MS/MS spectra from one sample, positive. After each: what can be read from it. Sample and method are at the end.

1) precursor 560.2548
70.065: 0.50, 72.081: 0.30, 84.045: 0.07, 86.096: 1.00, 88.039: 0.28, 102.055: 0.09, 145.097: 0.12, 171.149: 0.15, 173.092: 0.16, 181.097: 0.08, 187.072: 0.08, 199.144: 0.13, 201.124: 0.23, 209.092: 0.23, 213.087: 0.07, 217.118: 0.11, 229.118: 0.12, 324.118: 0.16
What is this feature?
Fragments with one fitting formula: 102.055 C4H8NO2+, 88.039 C3H6NO2+, 86.096 C5H12N+, 84.045 C4H6NO+, 72.081 C4H10N+, 70.065 C4H8N+. Commonly read as 86.096 (leucine or isoleucine immonium), 70.065 (proline immonium), though other structures fit. Observed at 97 s.

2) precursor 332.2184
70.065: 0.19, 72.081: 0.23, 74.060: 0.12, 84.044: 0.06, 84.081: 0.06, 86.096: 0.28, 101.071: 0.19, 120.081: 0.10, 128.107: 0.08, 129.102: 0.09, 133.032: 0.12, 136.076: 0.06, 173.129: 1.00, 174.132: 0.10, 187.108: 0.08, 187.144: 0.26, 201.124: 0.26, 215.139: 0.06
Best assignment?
C15H30N3O5+; most likely C15H29N3O5 as [M+H]+. No structure assigned. Observed at 110 s.
Chance of each structure for C15H29N3O5 [M+H]+: 0.20 Thr-Val-Leu, CC(C)CC(NC(=O)C(NC(=O)C(N)C(C)O)C(C)C)C(=O)O | 0.14 Thr-Val-Ile, CCC(C)C(NC(=O)C(NC(=O)C(N)C(C)O)C(C)C)C(=O)O | 0.66 none of these
Peaks: m/z 215.139 C10H19N2O3+ | m/z 201.124 C9H17N2O3+ | m/z 187.144 C9H19N2O2+ | m/z 187.108 C8H15N2O3+ | m/z 173.129 C8H17N2O2+ | m/z 136.076 C8H10NO+ | m/z 129.102 C6H13N2O+ | m/z 128.107 C7H14NO+ | m/z 120.081 C8H10N+ | m/z 101.071 C4H9N2O+ | m/z 86.096 C5H12N+ | m/z 84.081 C5H10N+ | m/z 84.044 C4H6NO+ | m/z 74.060 C3H8NO+ | m/z 72.081 C4H10N+ | m/z 70.065 C4H8N+

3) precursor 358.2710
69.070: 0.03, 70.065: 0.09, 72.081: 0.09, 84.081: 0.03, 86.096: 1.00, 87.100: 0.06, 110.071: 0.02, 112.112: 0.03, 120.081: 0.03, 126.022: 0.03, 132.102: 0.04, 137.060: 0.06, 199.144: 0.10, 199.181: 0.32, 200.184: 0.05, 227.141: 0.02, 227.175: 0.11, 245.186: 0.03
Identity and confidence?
C18H36N3O4+; most likely C18H35N3O4 as [M+H]+. No structure assigned. Observed at 157 s.
Chance of each structure for C18H35N3O4 [M+H]+: 0.15 Leu-leu-leu, CC(C)CC(N)C(=O)NC(CC(C)C)C(=O)NC(CC(C)C)C(=O)O | 0.04 Ile-Ile-Ile, CCC(C)C(N)C(=O)NC(C(=O)NC(C(=O)O)C(C)CC)C(C)CC | 0.81 none of these
Peaks: m/z 227.175 C12H23N2O2+ | m/z 199.181 C11H23N2O+ | m/z 199.144 C10H19N2O2+ | m/z 137.060 C8H9O2+ | m/z 86.096 C5H12N+ | m/z 72.081 C4H10N+ | m/z 70.065 C4H8N+

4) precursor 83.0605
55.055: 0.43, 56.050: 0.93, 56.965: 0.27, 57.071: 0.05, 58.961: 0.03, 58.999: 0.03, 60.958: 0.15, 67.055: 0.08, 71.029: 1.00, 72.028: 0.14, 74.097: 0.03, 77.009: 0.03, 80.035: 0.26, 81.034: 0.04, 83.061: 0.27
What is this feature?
The ion is C4H7N2+. A better scan would help confirm this. Much of the strong signal is not assigned to this ion. Observed at 141 s.

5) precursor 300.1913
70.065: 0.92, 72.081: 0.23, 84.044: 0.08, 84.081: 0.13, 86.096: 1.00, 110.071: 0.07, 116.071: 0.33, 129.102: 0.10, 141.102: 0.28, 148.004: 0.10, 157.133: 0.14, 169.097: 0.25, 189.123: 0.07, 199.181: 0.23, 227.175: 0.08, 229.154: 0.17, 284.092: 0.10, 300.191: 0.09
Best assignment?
Tentatively Ala-Pro-Ile, CCC(C)C(NC(=O)C1CCCN1C(=O)C(C)N)C(=O)O or a related isomer (C14H25N3O4, [M+H]+). Class: Carboxylic acids and derivatives. Observed at 95 s.
Chance of each structure for C14H25N3O4 [M+H]+: 0.10 Ala-Pro-Ile, CCC(C)C(NC(=O)C1CCCN1C(=O)C(C)N)C(=O)O | 0.05 Ala-Pro-Leu, CC(C)CC(NC(=O)C1CCCN1C(=O)C(C)N)C(=O)O | 0.85 none of these
Peaks: m/z 300.191 C14H26N3O4+ precursor | m/z 229.154 C11H21N2O3+ | m/z 227.175 C12H23N2O2+ | m/z 199.181 C11H23N2O+ | m/z 189.123 C8H17N2O3+ | m/z 169.097 C8H13N2O2+ | m/z 157.133 C8H17N2O+ | m/z 141.102 C7H13N2O+ | m/z 129.102 C6H13N2O+ | m/z 116.071 C5H10NO2+ | m/z 110.071 C5H8N3+ | m/z 86.096 C5H12N+ | m/z 84.081 C5H10N+ | m/z 84.044 C4H6NO+ | m/z 72.081 C4H10N+ | m/z 70.065 C4H8N+

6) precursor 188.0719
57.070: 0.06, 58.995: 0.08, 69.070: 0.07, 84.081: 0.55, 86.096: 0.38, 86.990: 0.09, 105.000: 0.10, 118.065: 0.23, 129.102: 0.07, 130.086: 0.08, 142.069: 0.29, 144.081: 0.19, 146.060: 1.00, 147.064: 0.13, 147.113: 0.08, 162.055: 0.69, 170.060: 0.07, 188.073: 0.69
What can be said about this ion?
Ranked ion formulas (unconfirmed): C11H10NO2+ (55% of fragment height). If C11H10NO2+: assigned ions: 170.060 C11H8NO+, 162.055 C9H8NO2+, 146.060 C9H8NO+, 144.081 C10H10N+, 118.065 C8H8N+. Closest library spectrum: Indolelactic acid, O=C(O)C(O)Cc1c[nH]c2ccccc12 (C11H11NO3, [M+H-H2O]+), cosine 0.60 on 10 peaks; too weak to name it. Observed at 90 s.

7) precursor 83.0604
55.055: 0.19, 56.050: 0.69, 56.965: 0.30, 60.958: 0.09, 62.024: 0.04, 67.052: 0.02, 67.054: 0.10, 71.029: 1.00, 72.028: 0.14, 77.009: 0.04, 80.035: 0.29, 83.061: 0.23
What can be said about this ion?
Mass differences fit HCN to 56.050. Fragments with one fitting formula: 56.050 C3H6N+, 55.055 C4H7+. Observed at 102 s.

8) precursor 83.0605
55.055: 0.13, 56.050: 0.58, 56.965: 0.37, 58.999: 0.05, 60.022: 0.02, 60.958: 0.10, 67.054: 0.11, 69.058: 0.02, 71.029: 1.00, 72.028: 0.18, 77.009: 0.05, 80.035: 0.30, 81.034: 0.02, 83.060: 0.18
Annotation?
Mass differences fit HCN to 56.050. Fragments with one fitting formula: 56.050 C3H6N+, 55.055 C4H7+. Observed at 86 s.

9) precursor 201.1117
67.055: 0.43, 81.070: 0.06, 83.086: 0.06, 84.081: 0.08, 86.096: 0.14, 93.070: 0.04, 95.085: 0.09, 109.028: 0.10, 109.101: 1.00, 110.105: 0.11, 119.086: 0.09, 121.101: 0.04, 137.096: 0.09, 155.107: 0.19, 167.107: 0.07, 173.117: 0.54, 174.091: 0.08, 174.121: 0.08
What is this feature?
Mass differences fit CO to 173.117, CH2O2 to 155.107. Fragments with one fitting formula: 109.101 C8H13+, 95.085 C7H11+, 84.081 C5H10N+, 83.086 C6H11+, 81.070 C6H9+, 67.055 C5H7+. Observed at 154 s.

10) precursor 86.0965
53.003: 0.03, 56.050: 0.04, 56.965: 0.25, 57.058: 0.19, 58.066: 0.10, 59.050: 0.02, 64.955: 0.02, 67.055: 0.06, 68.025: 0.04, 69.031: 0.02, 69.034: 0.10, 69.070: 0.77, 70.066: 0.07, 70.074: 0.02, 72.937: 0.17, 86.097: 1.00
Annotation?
C5H12N+; most likely C5H11N as [M+H]+. No structure assigned. A better scan would help confirm this. Observed at 128 s.
Chance of each structure for C5H11N [M+H]+: 0.14 Piperidine, C1CCNCC1 | 0.06 pentan-2-imine, CCCC(C)=N | 0.80 none of these
Peaks: m/z 86.097 C5H12N+ precursor | m/z 70.066 C4H8N+ | m/z 69.070 C5H9+ | m/z 58.066 C3H8N+ | m/z 56.050 C3H6N+

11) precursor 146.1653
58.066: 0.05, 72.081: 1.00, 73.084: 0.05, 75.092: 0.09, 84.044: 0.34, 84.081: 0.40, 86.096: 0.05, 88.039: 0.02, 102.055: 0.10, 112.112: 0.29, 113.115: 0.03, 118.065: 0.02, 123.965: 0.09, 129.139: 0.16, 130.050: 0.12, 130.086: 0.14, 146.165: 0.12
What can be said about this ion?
Best structure, with high confidence: spermidine, NCCCCNCCCN (C7H19N3, [M+H]+). Much of the strong signal is not assigned to this ion. Observed at 101 s.

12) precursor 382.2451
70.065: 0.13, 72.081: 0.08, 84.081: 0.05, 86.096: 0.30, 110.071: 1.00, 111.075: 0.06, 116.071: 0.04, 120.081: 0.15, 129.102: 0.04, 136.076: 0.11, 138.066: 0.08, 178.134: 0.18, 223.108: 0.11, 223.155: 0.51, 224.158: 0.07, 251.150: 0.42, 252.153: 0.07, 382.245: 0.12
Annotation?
Tentatively CCC(C)C(NC(=O)C(Cc1cnc[nH]1)NC(=O)C(N)CC(C)C)C(=O)O or a related isomer (C18H31N5O4, [M+H]+). Observed at 127 s.
Peaks: m/z 382.245 C18H32N5O4+ precursor | m/z 251.150 C12H19N4O2+ | m/z 223.155 C11H19N4O+ | m/z 223.108 C11H15N2O3+ | m/z 178.134 C10H16N3+ | m/z 138.066 C6H8N3O+ | m/z 136.076 C8H10NO+ | m/z 129.102 C6H13N2O+ | m/z 120.081 C8H10N+ | m/z 110.071 C5H8N3+ | m/z 86.096 C5H12N+ | m/z 84.081 C5H10N+ | m/z 72.081 C4H10N+ | m/z 70.065 C4H8N+

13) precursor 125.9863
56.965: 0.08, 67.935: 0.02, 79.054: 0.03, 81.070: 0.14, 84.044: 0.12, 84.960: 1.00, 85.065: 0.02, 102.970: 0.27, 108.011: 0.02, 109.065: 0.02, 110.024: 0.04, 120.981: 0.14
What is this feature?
Reads as calcium adduct ion (CaC3H4NO2+). Observed at 87 s.

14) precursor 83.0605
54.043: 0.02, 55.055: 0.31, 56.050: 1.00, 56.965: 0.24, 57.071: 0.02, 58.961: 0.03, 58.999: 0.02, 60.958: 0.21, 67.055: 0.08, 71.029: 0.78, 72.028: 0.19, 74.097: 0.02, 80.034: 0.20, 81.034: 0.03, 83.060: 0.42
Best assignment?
The ion is C4H7N2+. A better scan would help confirm this. Observed at 164 s.

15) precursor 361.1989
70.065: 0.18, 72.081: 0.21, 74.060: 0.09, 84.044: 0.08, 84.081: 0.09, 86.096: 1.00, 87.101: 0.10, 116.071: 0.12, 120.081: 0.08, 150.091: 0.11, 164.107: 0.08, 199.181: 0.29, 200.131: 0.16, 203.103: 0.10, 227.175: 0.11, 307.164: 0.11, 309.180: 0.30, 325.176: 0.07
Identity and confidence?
Ion formula probably C16H29N2O7+. A better scan would help confirm this. Observed at 95 s.
Peaks: m/z 325.176 C16H25N2O5+ | m/z 307.164 C16H23N2O4+ | m/z 227.175 C12H23N2O2+ | m/z 203.103 C8H15N2O4+ | m/z 200.131 C13H16N2+• | m/z 199.181 C11H23N2O+ | m/z 164.107 C10H14NO+ | m/z 150.091 C9H12NO+ | m/z 120.081 C8H10N+ | m/z 116.071 C5H10NO2+ | m/z 86.096 C5H12N+ | m/z 84.081 C5H10N+ | m/z 84.044 C4H6NO+ | m/z 74.060 C3H8NO+ | m/z 72.081 C4H10N+ | m/z 70.065 C4H8N+

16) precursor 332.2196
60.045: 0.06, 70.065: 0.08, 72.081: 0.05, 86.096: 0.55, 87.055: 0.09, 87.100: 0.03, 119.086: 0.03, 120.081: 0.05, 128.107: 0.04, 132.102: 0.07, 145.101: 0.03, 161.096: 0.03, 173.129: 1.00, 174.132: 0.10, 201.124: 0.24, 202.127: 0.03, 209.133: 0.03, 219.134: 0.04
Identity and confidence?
Tentatively Ser-Ile-Leu, CCC(C)C(NC(=O)C(N)CO)C(=O)NC(CC(C)C)C(=O)O or a related isomer (C15H29N3O5, [M+H]+). Observed at 145 s.
Peaks: m/z 201.124 C9H17N2O3+ | m/z 173.129 C8H17N2O2+ | m/z 132.102 C6H14NO2+ | m/z 128.107 C7H14NO+ | m/z 120.081 C8H10N+ | m/z 87.055 C3H7N2O+ | m/z 86.096 C5H12N+ | m/z 72.081 C4H10N+ | m/z 70.065 C4H8N+ | m/z 60.045 C2H6NO+

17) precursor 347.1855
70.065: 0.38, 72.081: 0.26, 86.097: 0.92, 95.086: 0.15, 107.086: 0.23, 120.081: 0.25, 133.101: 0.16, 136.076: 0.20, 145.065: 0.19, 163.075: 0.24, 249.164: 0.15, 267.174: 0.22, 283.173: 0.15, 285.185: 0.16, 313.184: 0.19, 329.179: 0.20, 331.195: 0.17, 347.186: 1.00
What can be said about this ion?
Fragments with one fitting formula: 133.101 C10H13+, 120.081 C8H10N+, 107.086 C8H11+, 95.086 C7H11+, 86.097 C5H12N+, 72.081 C4H10N+, 70.065 C4H8N+. Commonly read as 120.081 (phenylalanine immonium), 86.097 (leucine or isoleucine immonium), 70.065 (proline immonium), though other structures fit. Observed at 159 s.

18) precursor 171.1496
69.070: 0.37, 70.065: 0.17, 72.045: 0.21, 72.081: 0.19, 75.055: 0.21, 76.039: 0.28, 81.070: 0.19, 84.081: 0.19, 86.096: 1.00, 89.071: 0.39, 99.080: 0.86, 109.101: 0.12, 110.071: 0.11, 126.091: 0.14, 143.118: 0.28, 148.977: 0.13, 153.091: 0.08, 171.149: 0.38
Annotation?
Ion formula probably C9H19N2O+. Observed at 99 s.
Peaks: m/z 171.149 C9H19N2O+ precursor | m/z 143.118 C7H15N2O+ | m/z 126.091 C7H12NO+ | m/z 109.101 C8H13+ | m/z 99.080 C6H11O+ | m/z 89.071 C3H9N2O+ | m/z 86.096 C5H12N+ | m/z 84.081 C5H10N+ | m/z 81.070 C6H9+ | m/z 75.055 C2H7N2O+ | m/z 72.081 C4H10N+ | m/z 72.045 C3H6NO+ | m/z 70.065 C4H8N+ | m/z 69.070 C5H9+

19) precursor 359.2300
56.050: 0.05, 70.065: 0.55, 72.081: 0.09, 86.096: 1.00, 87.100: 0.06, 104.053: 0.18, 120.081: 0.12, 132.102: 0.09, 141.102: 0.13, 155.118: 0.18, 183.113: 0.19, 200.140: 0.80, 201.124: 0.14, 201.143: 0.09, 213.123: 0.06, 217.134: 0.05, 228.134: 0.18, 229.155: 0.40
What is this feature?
Tentatively Asn-Leu-Ile, CCC(C)C(NC(=O)C(CC(C)C)NC(=O)C(N)CC(N)=O)C(=O)O or a related isomer (C16H30N4O5, [M+H]+). Observed at 133 s.
Peaks: m/z 229.155 C11H21N2O3+ | m/z 228.134 C10H18N3O3+ | m/z 217.134 C13H17N2O+ | m/z 213.123 C10H17N2O3+ | m/z 201.124 C9H17N2O3+ | m/z 200.140 C9H18N3O2+ | m/z 183.113 C9H15N2O2+ | m/z 155.118 C8H15N2O+ | m/z 141.102 C7H13N2O+ | m/z 132.102 C6H14NO2+ | m/z 120.081 C8H10N+ | m/z 86.096 C5H12N+ | m/z 72.081 C4H10N+ | m/z 70.065 C4H8N+ | m/z 56.050 C3H6N+

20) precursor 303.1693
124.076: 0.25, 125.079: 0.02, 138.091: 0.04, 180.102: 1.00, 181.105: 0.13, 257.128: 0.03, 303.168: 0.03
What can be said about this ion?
Ion formula probably C17H23N2O3+. Observed at 164 s.
Peaks: m/z 303.168 C17H23N2O3+ precursor | m/z 180.102 C10H14NO2+ | m/z 124.076 C7H10NO+

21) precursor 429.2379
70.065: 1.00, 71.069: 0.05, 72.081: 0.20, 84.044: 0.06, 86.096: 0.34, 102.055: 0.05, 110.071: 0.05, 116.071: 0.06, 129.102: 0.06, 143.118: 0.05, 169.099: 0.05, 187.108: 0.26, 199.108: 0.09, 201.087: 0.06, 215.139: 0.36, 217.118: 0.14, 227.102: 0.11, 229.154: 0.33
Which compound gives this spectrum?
Ion formula probably C19H33N4O7+. A better scan would help confirm this. Observed at 90 s.
Peaks: m/z 229.154 C11H21N2O3+ | m/z 227.102 C10H15N2O4+ | m/z 217.118 C9H17N2O4+ | m/z 215.139 C10H19N2O3+ | m/z 201.087 C8H13N2O4+ | m/z 199.108 C9H15N2O3+ | m/z 187.108 C8H15N2O3+ | m/z 143.118 C7H15N2O+ | m/z 129.102 C6H13N2O+ | m/z 116.071 C5H10NO2+ | m/z 110.071 C5H8N3+ | m/z 102.055 C4H8NO2+ | m/z 86.096 C5H12N+ | m/z 84.044 C4H6NO+ | m/z 72.081 C4H10N+ | m/z 70.065 C4H8N+

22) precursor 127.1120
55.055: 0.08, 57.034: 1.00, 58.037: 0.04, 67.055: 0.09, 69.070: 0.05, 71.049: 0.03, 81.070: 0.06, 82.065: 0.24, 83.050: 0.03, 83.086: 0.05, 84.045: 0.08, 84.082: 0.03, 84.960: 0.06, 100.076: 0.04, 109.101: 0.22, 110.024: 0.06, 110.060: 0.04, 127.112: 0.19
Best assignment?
C8H15O+; most likely C8H14O as [M+H]+. No structure assigned. Observed at 146 s.
Chance of each structure for C8H14O [M+H]+: 0.48 octenal, CCCCCC=CC=O | 0.07 oct-6-en-3-one, CC=CCCC(=O)CC | 0.03 5-methylhept-2-enal, CCC(C)CC=CC=O | 0.42 none of these
Peaks: m/z 127.112 C8H15O+ precursor | m/z 109.101 C8H13+ | m/z 83.086 C6H11+ | m/z 81.070 C6H9+ | m/z 69.070 C5H9+ | m/z 67.055 C5H7+ | m/z 57.034 C3H5O+ | m/z 55.055 C4H7+

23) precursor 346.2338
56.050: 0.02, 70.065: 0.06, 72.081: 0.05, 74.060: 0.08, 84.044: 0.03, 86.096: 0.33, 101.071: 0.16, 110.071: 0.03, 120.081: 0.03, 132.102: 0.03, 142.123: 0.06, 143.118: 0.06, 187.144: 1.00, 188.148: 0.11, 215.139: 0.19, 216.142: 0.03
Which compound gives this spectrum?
Tentatively Thr-Leu-Ile, CCC(C)C(NC(=O)C(CC(C)C)NC(=O)C(N)C(C)O)C(=O)O or a related isomer (C16H31N3O5, [M+H]+). Observed at 128 s.
Chance of each structure for C16H31N3O5 [M+H]+: 0.13 Thr-Ile-Ile, CCC(C)C(NC(=O)C(NC(=O)C(N)C(C)O)C(C)CC)C(=O)O | 0.07 Thr-Ile-Leu, CCC(C)C(NC(=O)C(N)C(C)O)C(=O)NC(CC(C)C)C(=O)O | 0.05 Thr-Leu-Ile, CCC(C)C(NC(=O)C(CC(C)C)NC(=O)C(N)C(C)O)C(=O)O | 0.75 none of these
Peaks: m/z 215.139 C10H19N2O3+ | m/z 187.144 C9H19N2O2+ | m/z 143.118 C7H15N2O+ | m/z 142.123 C8H16NO+ | m/z 101.071 C4H9N2O+ | m/z 86.096 C5H12N+ | m/z 74.060 C3H8NO+ | m/z 72.081 C4H10N+ | m/z 70.065 C4H8N+

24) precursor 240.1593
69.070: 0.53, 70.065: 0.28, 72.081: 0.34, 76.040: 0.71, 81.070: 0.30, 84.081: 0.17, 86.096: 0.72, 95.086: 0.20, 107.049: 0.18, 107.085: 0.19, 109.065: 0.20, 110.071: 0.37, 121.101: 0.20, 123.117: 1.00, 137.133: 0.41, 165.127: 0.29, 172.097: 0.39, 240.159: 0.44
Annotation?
C13H22NO3+; most likely C13H21NO3 as [M+H]+. No structure assigned. Observed at 143 s.
Chance of each structure for C13H21NO3 [M+H]+: 0.10 CC(C)=CCCC(C)=CCC(=O)NCC(=O)O (in silico) | 0.04 C=C(C)C(CC=C(C)C)CC(=O)NCC(=O)O (in silico) | 0.86 none of these
Peaks: m/z 240.159 C13H22NO3+ precursor | m/z 172.097 C8H14NO3+ | m/z 165.127 C11H17O+ | m/z 137.133 C10H17+ | m/z 123.117 C9H15+ | m/z 121.101 C9H13+ | m/z 109.065 C7H9O+ | m/z 107.085 C8H11+ | m/z 107.049 C7H7O+ | m/z 95.086 C7H11+ | m/z 86.096 C5H12N+ | m/z 84.081 C5H10N+ | m/z 81.070 C6H9+ | m/z 76.040 C2H6NO2+ | m/z 72.081 C4H10N+ | m/z 70.065 C4H8N+ | m/z 69.070 C5H9+

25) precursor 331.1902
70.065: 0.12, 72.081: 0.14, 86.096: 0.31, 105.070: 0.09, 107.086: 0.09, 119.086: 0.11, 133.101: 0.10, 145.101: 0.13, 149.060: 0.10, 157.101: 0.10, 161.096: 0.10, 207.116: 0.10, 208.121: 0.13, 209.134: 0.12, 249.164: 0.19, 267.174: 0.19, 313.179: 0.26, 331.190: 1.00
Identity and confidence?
Mass differences fit H2O to 313.179, CH2O2 + H2O to 267.174. Fragments with one fitting formula: 157.101 C12H13+, 145.101 C11H13+, 133.101 C10H13+, 119.086 C9H11+, 107.086 C8H11+, 105.070 C8H9+, 86.096 C5H12N+, 72.081 C4H10N+, 70.065 C4H8N+. Commonly read as 86.096 (leucine or isoleucine immonium), 70.065 (proline immonium), though other structures fit. Observed at 157 s.

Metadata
Sample origin: Mus musculus
Mass spectrometer: Q-Exactive
Preparation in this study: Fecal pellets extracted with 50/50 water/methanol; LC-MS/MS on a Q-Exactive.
Cage: 7
Setting: On counter
Latitude and longitude as deposited: 32.84 N, 117.26 W
Time: collection 5
Extract: 50/50 water/methanol
Genotype: LDLR knockout
Medium: high-fat diet
Material: feces
Dose: 6 weeks
Treatment: room air control
Data set: Mouse Fecal Metabolites
